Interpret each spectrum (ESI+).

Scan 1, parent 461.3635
++++ 60-100%: 95.0857 [C7H11+]; 419.2176
+++ 25-60%: 69.0703 [C5H9+]; 81.0702 [C6H9+]; 107.0858 [C8H11+]; 109.1016 [C8H13+]; 119.0860 [C9H11+]; 121.1016 [C9H13+]; 133.1017 [C10H13+]; 135.1175 [C10H15+]; 147.1175 [C11H15+]; 149.0966 [C10H13O+]; 159.1171 [C12H15+]; 161.1328 [C12H17+]; 175.1487 [C13H19+]; 177.1644 [C13H21+]; 189.1647 [C14H21+]; 299.2588 [C18H35O3+]
++ 5-25%: 97.0650 [C6H9O+]; 184.0741 [C9H12O4+•]; 367.3000 [C26H39O+ (loss of C3H10O3)]; 425.3423 [C29H45O2+ (loss of 2 H2O)]
Call: Ion C29H49O4+, likely [M+H]+ of C29H48O4; structure open. tR 4.9 min.

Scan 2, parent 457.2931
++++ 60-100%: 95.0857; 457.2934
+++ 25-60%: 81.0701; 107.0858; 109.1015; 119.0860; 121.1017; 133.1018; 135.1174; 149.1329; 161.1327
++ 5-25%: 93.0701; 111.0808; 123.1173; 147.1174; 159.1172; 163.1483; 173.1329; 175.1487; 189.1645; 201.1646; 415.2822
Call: Mass differences fit C2H2O to 415.2822. Fragments with one fitting formula: 173.1329 C13H17+, 163.1483 C12H19+, 161.1327 C12H17+, 159.1172 C12H15+, 149.1329 C11H17+, 147.1174 C11H15+, 135.1174 C10H15+, 133.1018 C10H13+, 123.1173 C9H15+, 121.1017 C9H13+, 119.0860 C9H11+, 111.0808 C7H11O+, 109.1015 C8H13+, 107.0858 C8H11+, 95.0857 C7H11+, 93.0701 C7H9+, 81.0701 C6H9+. Formula candidates: C21H46O8P+, score 0.11. tR 5.0 min.

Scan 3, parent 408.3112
++++ 60-100%: 355.2636 [C24H35O2+ (loss of 2 H2O + NH3)]
+++ 25-60%: 337.2530 [C24H33O+ (loss of H9NO3)]; 356.2670; 373.2741 [C24H37O3+ (loss of H2O + NH3)]
++ 5-25%: 95.0857 [C7H11+]; 107.0857 [C8H11+]; 121.1016 [C9H13+]; 133.1017 [C10H13+]; 135.1173 [C10H15+]; 147.1174 [C11H15+]; 159.1171 [C12H15+]; 213.1644 [C16H21+]; 243.2111 [C18H27+]; 319.2425 [C24H31+ (loss of H11NO4)]; 338.2563; 357.2798; 374.2775; 408.3110 [precursor]
+ 0-5%: 81.0701 [C6H9+]; 109.1015 [C8H13+]; 145.1017 [C11H13+]; 161.1327 [C12H17+]
Call: Tentatively 7alpha-hydroxy-3-oxo-5beta-cholan-24-oate, CC(CCC(=O)O)C1CCC2C3C(O)CC4CC(=O)CCC4(C)C3CCC12C or a related isomer (C24H38O4, [M+NH4]+). tR 5.0 min.
Candidates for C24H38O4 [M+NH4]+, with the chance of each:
- Apocholic acid, CC(CCC(=O)O)C1CCC2=C3CCC4CC(O)CCC4(C)C3CC(O)C21C (0.30)
- 7alpha-hydroxy-3-oxo-5beta-cholan-24-oate, CC(CCC(=O)O)C1CCC2C3C(O)CC4CC(=O)CCC4(C)C3CCC12C (0.12)
- none of these (0.58)

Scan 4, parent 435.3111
++++ 60-100%: 79.0545 [C6H7+]; 81.0702 [C6H9+]; 91.0544 [C7H7+]; 93.0701 [C7H9+]; 95.0857 [C7H11+]; 105.0702 [C8H9+]; 113.0002; 119.0860 [C9H11+]; 131.0862 [C10H11+]; 145.1018 [C11H13+]; 169.0265
+++ 25-60%: 57.0341 [C3H5O+]; 67.0547 [C5H7+]; 107.0858 [C8H11+]; 117.0703 [C9H9+]; 121.1017 [C9H13+]; 129.0704 [C10H9+]; 133.1018 [C10H13+]; 143.0862 [C11H11+]; 157.1015 [C12H13+]; 159.1171 [C12H15+]; 171.1172 [C13H15+]
Call: Ion C26H43O5+, likely [M+H]+ of C26H42O5; structure open. tR 5.0 min.

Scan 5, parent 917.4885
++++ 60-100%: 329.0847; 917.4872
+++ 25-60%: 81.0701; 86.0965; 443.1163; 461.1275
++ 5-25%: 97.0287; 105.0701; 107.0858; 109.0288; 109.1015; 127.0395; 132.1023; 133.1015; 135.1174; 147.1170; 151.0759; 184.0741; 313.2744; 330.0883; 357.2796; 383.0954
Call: Fragments with one fitting formula: 147.1170 C11H15+, 135.1174 C10H15+, 133.1015 C10H13+, 132.1023 C6H14NO2+, 127.0395 C6H7O3+, 109.1015 C8H13+, 109.0288 C6H5O2+, 107.0858 C8H11+, 105.0701 C8H9+, 97.0287 C5H5O2+, 86.0965 C5H12N+, 81.0701 C6H9+. tR 5.0 min.

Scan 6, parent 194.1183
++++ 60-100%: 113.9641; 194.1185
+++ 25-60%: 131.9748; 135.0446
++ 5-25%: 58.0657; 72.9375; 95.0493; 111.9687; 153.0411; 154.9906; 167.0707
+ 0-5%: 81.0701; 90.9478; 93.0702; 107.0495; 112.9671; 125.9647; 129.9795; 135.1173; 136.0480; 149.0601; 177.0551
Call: Tentative composition C11H16NO2+. Some main peaks are unassigned, so the spectrum may be mixed. tR 5.0 min.

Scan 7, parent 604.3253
++++ 60-100%: 214.0482 [C10H9NNaO3+]
++ 5-25%: 104.1072 [C5H14NO+]; 215.0516; 413.2668 [C24H38NaO4+]; 414.2706; 604.3252 [precursor]
+ 0-5%: 81.0701; 93.0701; 95.0857; 98.9844; 109.1016; 133.1015
Call: Ion C34H47NNaO7+, likely [M+Na]+ of C34H47NO7; structure open. Another ion of the same compound would help confirm this. tR 5.0 min.

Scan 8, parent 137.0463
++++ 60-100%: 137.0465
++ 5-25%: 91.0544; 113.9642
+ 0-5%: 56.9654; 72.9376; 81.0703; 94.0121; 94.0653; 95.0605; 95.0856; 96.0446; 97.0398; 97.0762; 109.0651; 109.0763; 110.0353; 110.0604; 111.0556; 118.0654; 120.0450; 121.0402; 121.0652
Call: Tentative composition C5H5N4O+. This scan alone may not settle the call. tR 5.0 min.

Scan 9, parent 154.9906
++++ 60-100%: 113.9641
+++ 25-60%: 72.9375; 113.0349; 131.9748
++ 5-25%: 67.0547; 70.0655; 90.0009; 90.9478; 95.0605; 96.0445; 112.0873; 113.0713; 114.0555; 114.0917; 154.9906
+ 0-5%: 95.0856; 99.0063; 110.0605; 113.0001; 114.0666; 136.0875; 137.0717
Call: Likely iron adduct ion: FeC4H7N2O+. tR 5.0 min.

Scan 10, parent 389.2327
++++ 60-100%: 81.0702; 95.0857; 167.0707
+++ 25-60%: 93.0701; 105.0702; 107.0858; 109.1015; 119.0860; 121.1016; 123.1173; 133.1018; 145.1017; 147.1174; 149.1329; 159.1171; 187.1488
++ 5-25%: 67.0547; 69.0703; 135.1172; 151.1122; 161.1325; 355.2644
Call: Fragments with one fitting formula: 161.1325 C12H17+, 159.1171 C12H15+, 151.1122 C10H15O+, 149.1329 C11H17+, 147.1174 C11H15+, 145.1017 C11H13+, 135.1172 C10H15+, 133.1018 C10H13+, 123.1173 C9H15+, 121.1016 C9H13+, 119.0860 C9H11+, 109.1015 C8H13+, 107.0858 C8H11+, 105.0702 C8H9+, 95.0857 C7H11+, 93.0701 C7H9+, 81.0702 C6H9+, 69.0703 C5H9+, 67.0547 C5H7+. tR 5.1 min.

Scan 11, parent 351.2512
++++ 60-100%: 351.2512 [precursor]
+++ 25-60%: 123.0445 [C7H7O2+]
++ 5-25%: 333.2428
+ 0-5%: 57.0704; 67.0546 [C5H7+]; 69.0703 [C5H9+]; 71.0859 [C5H11+]; 81.0701 [C6H9+]; 93.0700 [C7H9+]; 95.0857 [C7H11+]; 107.0858 [C8H11+]; 109.1015 [C8H13+]; 119.0859 [C9H11+]; 121.1016 [C9H13+]; 123.1172 [C9H15+]; 124.0479; 135.1174 [C10H15+]; 147.1174 [C11H15+]; 161.1330; 163.0756; 305.2482; 334.2465
Call: Ion C19H36NaO4+, likely [M+Na]+ of C19H36O4; structure open. Another ion of the same compound would help confirm this. tR 5.2 min.

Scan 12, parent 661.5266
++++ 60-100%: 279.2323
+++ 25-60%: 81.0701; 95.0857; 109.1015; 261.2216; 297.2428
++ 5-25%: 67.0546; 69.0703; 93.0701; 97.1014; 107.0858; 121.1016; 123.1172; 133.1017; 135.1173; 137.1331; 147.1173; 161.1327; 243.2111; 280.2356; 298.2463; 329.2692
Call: Formula candidates: C37H73O9+, score 0.87. If right, neutral C37H72O9, [M+H]+. Assuming C37H73O9+: fragments: 329.2692 C19H37O4+, 297.2428 C18H33O3+, 279.2323 C18H31O2+, 261.2216 C18H29O+, 243.2111 C18H27+, 161.1327 C12H17+, 147.1173 C11H15+, 137.1331 C10H17+, 135.1173 C10H15+, 133.1017 C10H13+, 123.1172 C9H15+, 121.1016 C9H13+, 109.1015 C8H13+, 107.0858 C8H11+, 97.1014 C7H13+, 95.0857 C7H11+, 93.0701 C7H9+, 81.0701 C6H9+, 69.0703 C5H9+, 67.0546 C5H7+. tR 5.2 min.

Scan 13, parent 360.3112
++++ 60-100%: 81.0701 [C6H9+]; 88.1123; 91.0544 [C7H7+]; 93.0701 [C7H9+]; 95.0857 [C7H11+]; 109.1016 [C8H13+]
+++ 25-60%: 67.0547 [C5H7+]; 69.0703 [C5H9+]; 71.0859 [C5H11+]; 79.0545 [C6H7+]; 83.0857 [C6H11+]; 105.0702 [C8H9+]; 107.0858 [C8H11+]; 119.0859 [C9H11+]; 121.1016 [C9H13+]; 131.0861 [C10H11+]; 133.1018 [C10H13+]; 135.1173 [C10H15+]; 145.1021 [C11H13+]; 151.0758 [C9H11O2+]; 173.1179 [C9H17O3+]; 177.0917
Call: Tentative composition C20H42NO4+. tR 5.2 min.

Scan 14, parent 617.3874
++++ 60-100%: 277.0898 [C9H18NaO8+]; 617.3883 [precursor]
++ 5-25%: 67.0547 [C5H7+]; 81.0701 [C6H9+]; 93.0701 [C7H9+]; 95.0856 [C7H11+]; 115.0370 [C3H8NaO3+]; 121.1016 [C9H13+]; 135.1173 [C10H15+]; 277.2167 [C18H29O2+]; 278.0933; 295.2273 [C18H31O3+]; 525.3419; 526.3469
+ 0-5%: 59.0496 [C3H7O+]; 69.0702; 107.0858 [C8H11+]; 109.1015 [C8H13+]; 119.0859 [C9H11+]; 125.0967 [C8H13O+]; 140.0688; 147.1173 [C11H15+]
Call: Tentative composition C30H58NaO11+. tR 5.2 min.

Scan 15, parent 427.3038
++++ 60-100%: 427.3039 [precursor]
+++ 25-60%: 115.0370 [C3H8NaO3+]; 149.0965 [C10H13O+]
++ 5-25%: 81.0701 [C6H9+]; 95.0857 [C7H11+]; 109.1015 [C8H13+]; 150.0999; 189.1281 [C13H17O+]
+ 0-5%: 69.0703 [C5H9+]; 93.0700 [C7H9+]; 107.0858 [C8H11+]; 119.0860 [C9H11+]; 121.1017 [C9H13+]; 123.1173 [C9H15+]; 133.1018 [C10H13+]; 147.1174 [C11H15+]; 149.1329 [C11H17+]; 151.0757 [C9H11O2+]; 161.1328 [C12H17+]; 165.0915 [C10H13O2+]; 175.1123 [C12H15O+]; 203.1437 [C14H19O+]
Call: Tentative composition C22H44NaO6+. tR 5.2 min.

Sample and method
Source: Mus musculus
MS platform: Q-Exactive
Sample: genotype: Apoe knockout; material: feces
Project: ApoEKO IHC mousegut
